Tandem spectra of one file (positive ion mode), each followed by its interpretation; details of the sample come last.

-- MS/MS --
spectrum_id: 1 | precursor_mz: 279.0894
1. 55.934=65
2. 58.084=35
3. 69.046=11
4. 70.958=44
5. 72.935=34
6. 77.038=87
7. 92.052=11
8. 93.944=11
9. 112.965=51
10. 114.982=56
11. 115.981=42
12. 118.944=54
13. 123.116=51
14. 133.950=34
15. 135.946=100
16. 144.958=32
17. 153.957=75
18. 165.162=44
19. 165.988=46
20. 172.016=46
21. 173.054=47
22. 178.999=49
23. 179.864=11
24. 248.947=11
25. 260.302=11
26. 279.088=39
Ion formula probably C18H16OP+. This scan alone may not settle the call. Some main peaks are unassigned, so the spectrum may be mixed. Observed at 1589 s. Collision energy 20.

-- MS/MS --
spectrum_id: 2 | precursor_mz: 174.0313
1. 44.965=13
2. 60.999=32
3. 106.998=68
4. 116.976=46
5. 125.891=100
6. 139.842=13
Likely inorganic or metal-containing ion. Confidence 0.65. Observed at 1590 s. Collision energy 20.

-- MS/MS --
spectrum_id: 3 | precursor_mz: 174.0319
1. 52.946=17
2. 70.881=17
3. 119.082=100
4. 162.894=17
Ion formula probably C5H8N3O2S+. Some main peaks are unassigned, so the spectrum may be mixed. Observed at 1591 s. Collision energy 20.

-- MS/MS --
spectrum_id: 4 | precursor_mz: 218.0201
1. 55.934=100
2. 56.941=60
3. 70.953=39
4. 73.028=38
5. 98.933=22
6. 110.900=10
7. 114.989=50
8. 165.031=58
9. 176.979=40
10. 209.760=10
Likely inorganic or metal-containing ion. Confidence 0.65. Observed at 1591 s. Collision energy 20.

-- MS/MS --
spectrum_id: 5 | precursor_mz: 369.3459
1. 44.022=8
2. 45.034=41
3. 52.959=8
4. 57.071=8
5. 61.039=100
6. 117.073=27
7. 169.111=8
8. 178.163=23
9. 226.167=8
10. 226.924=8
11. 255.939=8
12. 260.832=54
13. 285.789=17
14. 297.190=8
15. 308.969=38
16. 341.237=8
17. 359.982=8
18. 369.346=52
Low-mass fragments fit 57.071 C4H9+, 45.034 C2H5O+. Observed at 1591 s. Collision energy 20.

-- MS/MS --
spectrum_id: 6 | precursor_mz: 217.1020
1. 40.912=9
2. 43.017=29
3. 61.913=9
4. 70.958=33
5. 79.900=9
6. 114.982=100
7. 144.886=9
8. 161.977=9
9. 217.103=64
Likely inorganic or metal-containing ion. This scan alone may not settle the call. Confidence 0.78. Observed at 1589 s. Collision energy 20.

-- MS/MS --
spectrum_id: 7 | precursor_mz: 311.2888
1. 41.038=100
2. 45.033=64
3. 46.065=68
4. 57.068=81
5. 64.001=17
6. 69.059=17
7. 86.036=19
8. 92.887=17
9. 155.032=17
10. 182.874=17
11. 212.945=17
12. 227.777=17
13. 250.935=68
Low-mass fragments fit 57.068 C4H9+, 46.065 C2H8N+, 45.033 C2H5O+, 41.038 C3H5+. The spectrum may be mixed. Observed at 1591 s. Collision energy 20.

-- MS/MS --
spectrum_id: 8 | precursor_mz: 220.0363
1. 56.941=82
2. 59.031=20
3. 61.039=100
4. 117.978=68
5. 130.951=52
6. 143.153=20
Likely inorganic or metal-containing ion. This scan alone may not settle the call. Confidence 0.76. Observed at 1591 s. Collision energy 20.

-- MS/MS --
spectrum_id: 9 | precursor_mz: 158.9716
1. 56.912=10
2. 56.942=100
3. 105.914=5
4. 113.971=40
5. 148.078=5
Likely inorganic or metal-containing ion. Confidence 0.65. Observed at 1592 s. Collision energy 20.

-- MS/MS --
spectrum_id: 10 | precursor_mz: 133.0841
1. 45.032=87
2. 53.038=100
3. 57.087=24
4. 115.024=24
Ion formula probably C6H13O3+. Confidence 0.64. Observed at 1592 s. Collision energy 20.
Ranked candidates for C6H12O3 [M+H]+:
- 0.32 Paraldehyde, CC1OC(C)OC(C)O1
- 0.68 none of these

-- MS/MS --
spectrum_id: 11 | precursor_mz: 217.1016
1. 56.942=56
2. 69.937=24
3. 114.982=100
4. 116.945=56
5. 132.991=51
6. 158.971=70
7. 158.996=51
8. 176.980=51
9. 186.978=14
Likely inorganic or metal-containing ion. This scan alone may not settle the call. Confidence 0.78. Observed at 1590 s. Collision energy 20.

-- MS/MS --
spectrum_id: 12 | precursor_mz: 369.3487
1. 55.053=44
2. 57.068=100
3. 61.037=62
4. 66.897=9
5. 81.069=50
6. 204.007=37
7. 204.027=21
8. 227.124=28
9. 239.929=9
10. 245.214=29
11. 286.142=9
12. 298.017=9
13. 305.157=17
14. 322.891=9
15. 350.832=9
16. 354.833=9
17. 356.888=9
Ion formula probably C27H45+. The call may need more than this one scan. The spectrum may be mixed. Observed at 1591 s. Collision energy 20.

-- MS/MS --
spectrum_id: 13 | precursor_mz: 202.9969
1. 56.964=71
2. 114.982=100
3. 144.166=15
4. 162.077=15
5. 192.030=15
Likely inorganic or metal-containing ion. Confidence 0.65. Observed at 1592 s. Collision energy 20.

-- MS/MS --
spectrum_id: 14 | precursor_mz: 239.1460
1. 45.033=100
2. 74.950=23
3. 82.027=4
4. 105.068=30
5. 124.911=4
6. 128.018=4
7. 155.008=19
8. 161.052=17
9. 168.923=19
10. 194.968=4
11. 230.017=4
Ion C10H23O6+, likely [M+H]+ of C10H22O6; structure open. This scan alone may not settle the call. Confidence 0.92. Observed at 1593 s. Collision energy 20.
Ranked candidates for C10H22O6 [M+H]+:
- 0.27 pentaethylene glycol, OCCOCCOCCOCCOCCO
- 0.73 none of these

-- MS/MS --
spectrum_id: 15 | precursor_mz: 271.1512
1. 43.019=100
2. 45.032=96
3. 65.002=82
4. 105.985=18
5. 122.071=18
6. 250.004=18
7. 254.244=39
Low-mass fragments fit 45.032 C2H5O+, 43.019 C2H3O+. The spectrum may be mixed. Observed at 1591 s. Collision energy 20.

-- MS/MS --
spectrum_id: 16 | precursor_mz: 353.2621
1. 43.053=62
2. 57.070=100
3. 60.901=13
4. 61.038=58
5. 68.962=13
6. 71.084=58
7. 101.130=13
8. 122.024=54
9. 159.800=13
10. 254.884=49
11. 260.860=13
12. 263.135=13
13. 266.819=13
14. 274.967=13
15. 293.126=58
Low-mass fragments fit 71.084 C5H11+, 57.070 C4H9+, 43.053 C3H7+. Observed at 1592 s. Collision energy 20.

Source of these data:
Organism or sample type: Homo sapiens
Instrument: Bruker TIMS tof MS
Preparation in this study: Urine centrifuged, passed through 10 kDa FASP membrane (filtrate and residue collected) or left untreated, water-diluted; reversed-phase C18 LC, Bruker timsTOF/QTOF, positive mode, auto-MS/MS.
Material: urine
Extract: FASP filtrate
Sample: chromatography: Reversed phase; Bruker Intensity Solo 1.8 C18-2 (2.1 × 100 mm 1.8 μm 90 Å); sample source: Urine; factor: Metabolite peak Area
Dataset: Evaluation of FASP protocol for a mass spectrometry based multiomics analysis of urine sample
